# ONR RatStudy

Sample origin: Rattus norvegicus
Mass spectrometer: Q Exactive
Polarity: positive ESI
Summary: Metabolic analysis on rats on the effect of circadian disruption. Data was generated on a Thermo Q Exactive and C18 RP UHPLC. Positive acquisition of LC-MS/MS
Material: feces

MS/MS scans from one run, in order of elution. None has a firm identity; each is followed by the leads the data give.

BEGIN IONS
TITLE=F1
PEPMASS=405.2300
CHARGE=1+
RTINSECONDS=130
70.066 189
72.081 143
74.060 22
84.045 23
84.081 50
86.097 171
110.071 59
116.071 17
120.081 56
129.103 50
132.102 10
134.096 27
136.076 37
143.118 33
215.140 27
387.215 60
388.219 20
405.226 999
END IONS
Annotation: By mass alone: 143.118 C7H15N2O+, 134.096 C9H12N+, 132.102 C6H14NO2+, 129.103 C6H13N2O+, 120.081 C8H10N+, 116.071 C5H10NO2+, 86.097 C5H12N+, 84.081 C5H10N+, 84.045 C4H6NO+, 74.060 C3H8NO+, 72.081 C4H10N+, 70.066 C4H8N+. Possible markers: 120.081 (phenylalanine immonium), 86.097 (leucine or isoleucine immonium), 84.081 (lysine or pipecolate immonium).

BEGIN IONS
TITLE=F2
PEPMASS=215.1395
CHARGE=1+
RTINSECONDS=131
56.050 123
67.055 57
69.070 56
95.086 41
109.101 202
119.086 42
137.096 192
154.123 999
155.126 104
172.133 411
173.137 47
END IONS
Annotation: Likely Dethiobiotin, CC1NC(=O)NC1CCCCCC(=O)O (C10H18N2O3, [M+H]+). (p = 0.78).
Candidates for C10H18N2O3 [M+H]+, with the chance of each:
  Dethiobiotin, CC1NC(=O)NC1CCCCCC(=O)O: 0.78
  not listed: 0.22
Assigned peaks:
  56.050 = C3H6N+
  67.055 = C5H7+
  69.070 = C5H9+
  95.086 = C7H11+
  109.101 = C8H13+
  119.086 = C9H11+
  137.096 = C9H13O+
  154.123 = C9H16NO+
  172.133 = C9H18NO2+

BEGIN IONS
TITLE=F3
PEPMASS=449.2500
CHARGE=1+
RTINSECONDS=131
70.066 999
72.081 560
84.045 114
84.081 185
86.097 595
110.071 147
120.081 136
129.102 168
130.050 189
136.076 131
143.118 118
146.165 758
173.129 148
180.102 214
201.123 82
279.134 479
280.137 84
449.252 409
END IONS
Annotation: Tentative formulas, best first: C21H33N6O5+ 0.14. By mass alone: 146.165 C7H20N3+, 143.118 C7H15N2O+, 136.076 C8H10NO+, 130.050 C5H8NO3+, 129.102 C6H13N2O+, 120.081 C8H10N+, 86.097 C5H12N+, 84.081 C5H10N+, 84.045 C4H6NO+, 72.081 C4H10N+, 70.066 C4H8N+. Possible markers: 86.097 (leucine or isoleucine immonium), 84.081 (lysine or pipecolate immonium), 70.066 (proline immonium).

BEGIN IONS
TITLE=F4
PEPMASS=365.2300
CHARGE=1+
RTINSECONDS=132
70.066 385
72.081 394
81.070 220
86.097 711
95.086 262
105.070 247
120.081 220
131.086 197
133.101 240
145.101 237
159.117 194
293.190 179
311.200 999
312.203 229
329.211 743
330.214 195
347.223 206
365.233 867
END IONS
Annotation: By mass alone: 159.117 C12H15+, 145.101 C11H13+, 133.101 C10H13+, 131.086 C10H11+, 120.081 C8H10N+, 105.070 C8H9+, 95.086 C7H11+, 86.097 C5H12N+, 81.070 C6H9+, 72.081 C4H10N+, 70.066 C4H8N+. Possible markers: 120.081 (phenylalanine immonium), 86.097 (leucine or isoleucine immonium), 70.066 (proline immonium).

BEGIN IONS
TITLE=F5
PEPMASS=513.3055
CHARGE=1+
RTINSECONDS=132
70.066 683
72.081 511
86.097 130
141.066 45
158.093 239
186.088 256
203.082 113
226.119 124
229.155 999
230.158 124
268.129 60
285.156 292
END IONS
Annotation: Likely formula C23H40N6O7 ([M+H]+, ion C23H41N6O7+). This scan alone may not settle the call. (p = 0.82).
Candidates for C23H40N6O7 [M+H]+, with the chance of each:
  CCC(C)C(NC(=O)C1CCCN1C(=O)C(NC(=O)C(C)NC(=O)C(N)CC(N)=O)C(C)C)C(=O)O (in silico): 0.08
  CC(C)CC(NC(=O)C1CCCN1C(=O)C(NC(=O)C(C)NC(=O)C(N)CC(N)=O)C(C)C)C(=O)O (in silico): 0.03
  not listed: 0.89
Assigned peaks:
  70.066 = C4H8N+
  72.081 = C4H10N+
  86.097 = C5H12N+
  141.066 = C6H9N2O2+
  158.093 = C6H12N3O2+
  186.088 = C7H12N3O3+
  203.082 = C11H11N2O2+
  226.119 = C10H16N3O3+
  229.155 = C11H21N2O3+
  268.129 = C12H18N3O4+
  285.156 = C12H21N4O4+

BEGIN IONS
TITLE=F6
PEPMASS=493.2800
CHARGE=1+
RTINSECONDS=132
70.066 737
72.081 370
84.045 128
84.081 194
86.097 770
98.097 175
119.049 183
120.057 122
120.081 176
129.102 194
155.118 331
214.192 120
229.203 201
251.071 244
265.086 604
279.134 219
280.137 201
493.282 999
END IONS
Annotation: Ion formula probably C28H37N4O4+. (p = 0.50).
Candidates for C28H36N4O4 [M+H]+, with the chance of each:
  O=C1C2c3cc(ccc3OC2c2ccc(O)cc2)C2CC(O)=NCCCN1CCCCNCCCN2: 0.21
  not listed: 0.79
Assigned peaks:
  70.066 = C4H8N+
  72.081 = C4H10N+
  84.045 = C4H6NO+
  84.081 = C5H10N+
  86.097 = C5H12N+
  98.097 = C6H12N+
  119.049 = C8H7O+
  120.057 = C8H8O+•
  120.081 = C8H10N+
  129.102 = C6H13N2O+
  155.118 = C8H15N2O+
  214.192 = C11H24N3O+
  229.203 = C11H25N4O+
  251.071 = C16H11O3+
  265.086 = C17H13O3+
  279.134 = C14H19N2O4+
  493.282 = precursor

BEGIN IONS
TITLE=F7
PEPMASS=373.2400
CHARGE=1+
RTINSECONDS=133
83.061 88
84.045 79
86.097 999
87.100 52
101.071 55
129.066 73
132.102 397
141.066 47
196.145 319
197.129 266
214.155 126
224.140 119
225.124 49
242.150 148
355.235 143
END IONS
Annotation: By mass alone: 129.066 C5H9N2O2+, 101.071 C4H9N2O+, 86.097 C5H12N+, 84.045 C4H6NO+, 83.061 C4H7N2+. Possible markers: 86.097 (leucine or isoleucine immonium).

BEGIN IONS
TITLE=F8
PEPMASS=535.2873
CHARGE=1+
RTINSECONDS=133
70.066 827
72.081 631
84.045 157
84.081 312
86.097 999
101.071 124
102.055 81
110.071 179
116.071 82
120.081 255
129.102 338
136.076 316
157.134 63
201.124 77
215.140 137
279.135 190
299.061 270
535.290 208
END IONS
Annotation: Likely formula C23H40N6O7 ([M+Na]+, ion C23H40N6NaO7+). Another ion of the same compound would help confirm this. (p = 0.71).
Assigned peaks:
  70.066 = C4H8N+
  72.081 = C4H10N+
  84.045 = C4H6NO+
  84.081 = C5H10N+
  86.097 = C5H12N+
  101.071 = C4H9N2O+
  102.055 = C4H8NO2+
  110.071 = C5H8N3+
  116.071 = C5H10NO2+
  120.081 = C8H10N+
  129.102 = C6H13N2O+
  136.076 = C8H10NO+
  157.134 = C8H17N2O+
  201.124 = C9H17N2O3+
  299.061 = C8H12N4NaO7+
  535.290 = precursor

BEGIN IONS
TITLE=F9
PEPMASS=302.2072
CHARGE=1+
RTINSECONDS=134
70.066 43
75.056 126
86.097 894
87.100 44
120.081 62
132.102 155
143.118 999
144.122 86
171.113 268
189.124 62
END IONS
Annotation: [M+H]+ of C14H27N3O4; a weak lead is Gly-Leu-Ile, CCC(C)C(NC(=O)C(CC(C)C)NC(=O)CN)C(=O)O or something close to it. (p = 0.50).
Candidates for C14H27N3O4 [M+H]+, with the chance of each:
  Gly-Ile-Ile, CCC(C)C(NC(=O)C(NC(=O)CN)C(C)CC)C(=O)O: 0.17
  Gly-Leu-Ile, CCC(C)C(NC(=O)C(CC(C)C)NC(=O)CN)C(=O)O: 0.05
  Gly-Ile-Leu, CCC(C)C(NC(=O)CN)C(=O)NC(CC(C)C)C(=O)O: 0.04
  not listed: 0.74
Assigned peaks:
  70.066 = C4H8N+
  75.056 = C2H7N2O+
  86.097 = C5H12N+
  120.081 = C8H10N+
  132.102 = C6H14NO2+
  143.118 = C7H15N2O+
  171.113 = C8H15N2O2+
  189.124 = C8H17N2O3+

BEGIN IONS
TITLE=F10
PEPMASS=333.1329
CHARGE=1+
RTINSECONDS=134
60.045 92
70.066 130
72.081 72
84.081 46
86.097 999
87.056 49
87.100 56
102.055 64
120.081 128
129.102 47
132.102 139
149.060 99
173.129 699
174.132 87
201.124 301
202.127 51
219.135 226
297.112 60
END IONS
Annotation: By mass alone: 132.102 C6H14NO2+, 120.081 C8H10N+, 102.055 C4H8NO2+, 86.097 C5H12N+, 72.081 C4H10N+, 70.066 C4H8N+, 60.045 C2H6NO+. Possible markers: 86.097 (leucine or isoleucine immonium).

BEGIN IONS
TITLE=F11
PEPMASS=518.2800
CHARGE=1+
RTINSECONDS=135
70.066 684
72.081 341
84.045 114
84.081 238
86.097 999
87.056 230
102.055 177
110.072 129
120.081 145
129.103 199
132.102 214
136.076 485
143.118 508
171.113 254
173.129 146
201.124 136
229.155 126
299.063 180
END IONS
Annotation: Likely formula C22H39N5O9 ([M+H]+, ion C22H40N5O9+). This scan alone may not settle the call. (p = 0.80).
Assigned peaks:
  70.066 = C4H8N+
  72.081 = C4H10N+
  84.045 = C4H6NO+
  84.081 = C5H10N+
  86.097 = C5H12N+
  87.056 = C3H7N2O+
  102.055 = C4H8NO2+
  110.072 = C5H8N3+
  120.081 = C8H10N+
  129.103 = C6H13N2O+
  132.102 = C6H14NO2+
  136.076 = C8H10NO+
  143.118 = C7H15N2O+
  171.113 = C8H15N2O2+
  173.129 = C8H17N2O2+
  201.124 = C9H17N2O3+
  229.155 = C11H21N2O3+
  299.063 = C12H13NO8+•

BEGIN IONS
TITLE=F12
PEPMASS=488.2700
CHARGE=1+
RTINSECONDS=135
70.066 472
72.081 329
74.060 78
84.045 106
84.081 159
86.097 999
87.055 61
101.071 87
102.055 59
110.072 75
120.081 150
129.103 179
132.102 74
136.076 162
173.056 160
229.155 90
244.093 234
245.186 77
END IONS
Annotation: Ion formula probably C21H38N5O8+. (p = 0.61).
Assigned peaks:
  70.066 = C4H8N+
  72.081 = C4H10N+
  74.060 = C3H8NO+
  84.045 = C4H6NO+
  84.081 = C5H10N+
  86.097 = C5H12N+
  87.055 = C3H7N2O+
  101.071 = C4H9N2O+
  102.055 = C4H8NO2+
  110.072 = C5H8N3+
  120.081 = C8H10N+
  129.103 = C6H13N2O+
  132.102 = C6H14NO2+
  136.076 = C8H10NO+
  173.056 = C6H9N2O4+
  229.155 = C11H21N2O3+
  244.093 = C9H14N3O5+
  245.186 = C12H25N2O3+

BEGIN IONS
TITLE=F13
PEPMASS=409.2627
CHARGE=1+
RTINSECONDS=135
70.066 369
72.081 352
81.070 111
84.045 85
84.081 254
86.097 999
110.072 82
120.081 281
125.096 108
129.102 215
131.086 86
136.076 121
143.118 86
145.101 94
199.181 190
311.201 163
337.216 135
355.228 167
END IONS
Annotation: Tentative formulas, best first: C21H37N4O2S+ 0.11. By mass alone: 145.101 C11H13+, 136.076 C8H10NO+, 131.086 C10H11+, 120.081 C8H10N+, 86.097 C5H12N+, 84.081 C5H10N+, 84.045 C4H6NO+, 81.070 C6H9+, 72.081 C4H10N+, 70.066 C4H8N+. Possible markers: 120.081 (phenylalanine immonium), 86.097 (leucine or isoleucine immonium), 84.081 (lysine or pipecolate immonium).

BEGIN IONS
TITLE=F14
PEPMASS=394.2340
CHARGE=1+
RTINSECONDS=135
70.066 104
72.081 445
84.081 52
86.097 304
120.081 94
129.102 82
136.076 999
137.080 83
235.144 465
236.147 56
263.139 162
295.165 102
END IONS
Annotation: Likely formula C20H31N3O5 ([M+H]+, ion C20H32N3O5+). (p = 0.98).
Candidates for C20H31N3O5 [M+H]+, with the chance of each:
  Tyr-Val-Leu, CC(C)CC(NC(=O)C(NC(=O)C(N)Cc1ccc(O)cc1)C(C)C)C(=O)O: 0.07
  Val-Tyr-Ile, CCC(C)C(NC(=O)C(Cc1ccc(O)cc1)NC(=O)C(N)C(C)C)C(=O)O: 0.03
  not listed: 0.90
Assigned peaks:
  70.066 = C4H8N+
  72.081 = C4H10N+
  84.081 = C5H10N+
  86.097 = C5H12N+
  120.081 = C8H10N+
  129.102 = C6H13N2O+
  136.076 = C8H10NO+
  235.144 = C13H19N2O2+
  263.139 = C14H19N2O3+
  295.165 = C15H23N2O4+

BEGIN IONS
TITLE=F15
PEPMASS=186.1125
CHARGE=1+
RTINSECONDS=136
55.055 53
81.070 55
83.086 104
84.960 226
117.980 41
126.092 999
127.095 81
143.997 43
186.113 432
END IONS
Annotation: Likely formula C9H15NO3 ([M+H]+, ion C9H16NO3+). (p = 0.89).
Assigned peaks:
  55.055 = C4H7+
  81.070 = C6H9+
  83.086 = C6H11+
  126.092 = C7H12NO+
  186.113 = precursor

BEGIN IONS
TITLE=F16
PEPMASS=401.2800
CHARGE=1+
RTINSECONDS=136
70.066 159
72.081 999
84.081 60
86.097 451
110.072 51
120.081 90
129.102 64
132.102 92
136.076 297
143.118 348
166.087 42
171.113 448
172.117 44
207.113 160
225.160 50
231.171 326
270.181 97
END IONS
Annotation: Tentative formulas, best first: C24H37N2O3+ 0.61. The first would be C24H36N2O3 as [M+H]+. Assuming C24H37N2O3+: main product ions: 231.171 C11H23N2O3+, 225.160 C12H21N2O2+, 207.113 C11H15N2O2+, 171.113 C8H15N2O2+, 166.087 C9H12NO2+, 143.118 C7H15N2O+, 136.076 C8H10NO+, 132.102 C6H14NO2+, 129.102 C6H13N2O+, 120.081 C8H10N+, 86.097 C5H12N+, 84.081 C5H10N+, 72.081 C4H10N+, 70.066 C4H8N+.

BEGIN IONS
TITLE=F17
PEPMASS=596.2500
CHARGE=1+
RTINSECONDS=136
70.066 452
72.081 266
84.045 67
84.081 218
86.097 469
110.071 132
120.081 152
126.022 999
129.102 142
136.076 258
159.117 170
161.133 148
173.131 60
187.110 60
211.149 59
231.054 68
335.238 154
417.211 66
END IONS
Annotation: By mass alone: 161.133 C12H17+, 159.117 C12H15+, 120.081 C8H10N+, 86.097 C5H12N+, 84.081 C5H10N+, 84.045 C4H6NO+, 72.081 C4H10N+, 70.066 C4H8N+. Possible markers: 120.081 (phenylalanine immonium), 86.097 (leucine or isoleucine immonium), 84.081 (lysine or pipecolate immonium).

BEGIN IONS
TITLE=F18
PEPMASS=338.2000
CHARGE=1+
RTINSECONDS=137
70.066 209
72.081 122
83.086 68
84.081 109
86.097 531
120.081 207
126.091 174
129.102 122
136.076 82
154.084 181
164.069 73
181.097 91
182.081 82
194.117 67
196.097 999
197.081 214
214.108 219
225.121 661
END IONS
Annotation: Reads as metal adduct ion. (p = 0.53)

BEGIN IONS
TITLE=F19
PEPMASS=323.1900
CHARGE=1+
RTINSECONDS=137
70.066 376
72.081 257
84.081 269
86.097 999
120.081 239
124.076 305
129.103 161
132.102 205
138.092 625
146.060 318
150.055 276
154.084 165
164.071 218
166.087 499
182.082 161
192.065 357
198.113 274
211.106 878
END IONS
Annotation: By mass alone: 129.103 C6H13N2O+, 120.081 C8H10N+, 86.097 C5H12N+, 84.081 C5H10N+, 72.081 C4H10N+, 70.066 C4H8N+. Possible markers: 120.081 (phenylalanine immonium), 86.097 (leucine or isoleucine immonium), 84.081 (lysine or pipecolate immonium).

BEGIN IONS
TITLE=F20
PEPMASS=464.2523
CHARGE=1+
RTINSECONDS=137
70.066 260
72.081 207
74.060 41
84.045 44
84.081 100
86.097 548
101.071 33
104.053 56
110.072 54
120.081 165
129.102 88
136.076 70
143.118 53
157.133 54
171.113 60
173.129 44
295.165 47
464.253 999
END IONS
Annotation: By mass alone: 136.076 C8H10NO+, 120.081 C8H10N+, 101.071 C4H9N2O+, 86.097 C5H12N+, 84.081 C5H10N+, 84.045 C4H6NO+, 74.060 C3H8NO+, 72.081 C4H10N+, 70.066 C4H8N+. Possible markers: 120.081 (phenylalanine immonium), 86.097 (leucine or isoleucine immonium), 84.081 (lysine or pipecolate immonium).

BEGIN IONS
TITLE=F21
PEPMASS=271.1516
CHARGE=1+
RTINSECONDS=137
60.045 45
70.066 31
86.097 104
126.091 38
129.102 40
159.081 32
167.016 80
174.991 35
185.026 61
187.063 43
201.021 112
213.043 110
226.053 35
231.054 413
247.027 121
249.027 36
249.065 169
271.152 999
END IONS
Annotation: Reads as calcium adduct ion (CaC12H27N2S+). (p = 0.61)

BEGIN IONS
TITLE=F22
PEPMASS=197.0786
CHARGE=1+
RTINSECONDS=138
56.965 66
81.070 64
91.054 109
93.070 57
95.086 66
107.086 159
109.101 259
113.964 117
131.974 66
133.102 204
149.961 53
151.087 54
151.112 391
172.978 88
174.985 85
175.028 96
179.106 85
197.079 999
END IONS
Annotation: Likely formula C8H14O4 ([M+Na]+, ion C8H14NaO4+).

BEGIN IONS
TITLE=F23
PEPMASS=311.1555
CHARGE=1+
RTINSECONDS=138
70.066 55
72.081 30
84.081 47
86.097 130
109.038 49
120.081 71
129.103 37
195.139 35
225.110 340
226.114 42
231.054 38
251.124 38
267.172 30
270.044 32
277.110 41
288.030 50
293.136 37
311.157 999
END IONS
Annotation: By mass alone: 129.103 C6H13N2O+, 120.081 C8H10N+, 86.097 C5H12N+, 84.081 C5H10N+, 72.081 C4H10N+, 70.066 C4H8N+. Possible markers: 120.081 (phenylalanine immonium), 86.097 (leucine or isoleucine immonium), 70.066 (proline immonium).

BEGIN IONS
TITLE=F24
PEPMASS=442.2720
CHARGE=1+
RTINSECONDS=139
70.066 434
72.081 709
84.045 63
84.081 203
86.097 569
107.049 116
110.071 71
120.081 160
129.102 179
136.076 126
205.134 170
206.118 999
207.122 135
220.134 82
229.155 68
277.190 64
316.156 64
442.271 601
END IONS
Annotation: Likely formula C25H35N3O4 ([M+H]+, ion C25H36N3O4+). (p = 0.90).
Candidates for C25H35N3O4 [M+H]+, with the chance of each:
  NCCCCN(CCCNC(=O)CCc1ccc(O)cc1)C(=O)CCc1ccc(O)cc1 (in silico): 0.17
  O=C(CCc1ccc(O)cc1)NCCCCNCCCNC(=O)CCc1ccc(O)cc1 (in silico): 0.03
  not listed: 0.80
Assigned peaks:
  70.066 = C4H8N+
  72.081 = C4H10N+
  84.045 = C4H6NO+
  84.081 = C5H10N+
  86.097 = C5H12N+
  107.049 = C7H7O+
  110.071 = C5H8N3+
  120.081 = C8H10N+
  129.102 = C6H13N2O+
  136.076 = C8H10NO+
  205.134 = C12H17N2O+
  206.118 = C12H16NO2+
  220.134 = C13H18NO2+
  229.155 = C11H21N2O3+
  277.190 = C16H25N2O2+
  316.156 = C18H22NO4+
  442.271 = precursor

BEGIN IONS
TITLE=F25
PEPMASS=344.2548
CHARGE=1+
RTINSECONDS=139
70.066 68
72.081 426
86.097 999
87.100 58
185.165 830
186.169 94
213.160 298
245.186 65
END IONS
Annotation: [M+H]+ of C17H33N3O4; a weak lead is Val-Leu-Ile, CCC(C)C(NC(=O)C(CC(C)C)NC(=O)C(N)C(C)C)C(=O)O or something close to it. Likely class: Polypeptides. (p = 0.52).
Candidates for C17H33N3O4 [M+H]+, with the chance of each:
  Val-Ile-Ile, CCC(C)C(NC(=O)C(NC(=O)C(N)C(C)C)C(C)CC)C(=O)O: 0.06
  Val-Ile-Leu, CCC(C)C(NC(=O)C(N)C(C)C)C(=O)NC(CC(C)C)C(=O)O: 0.04
  Val-Leu-Ile, CCC(C)C(NC(=O)C(CC(C)C)NC(=O)C(N)C(C)C)C(=O)O: 0.03
  not listed: 0.87
Assigned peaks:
  70.066 = C4H8N+
  72.081 = C4H10N+
  86.097 = C5H12N+
  185.165 = C10H21N2O+
  213.160 = C11H21N2O2+
  245.186 = C12H25N2O3+
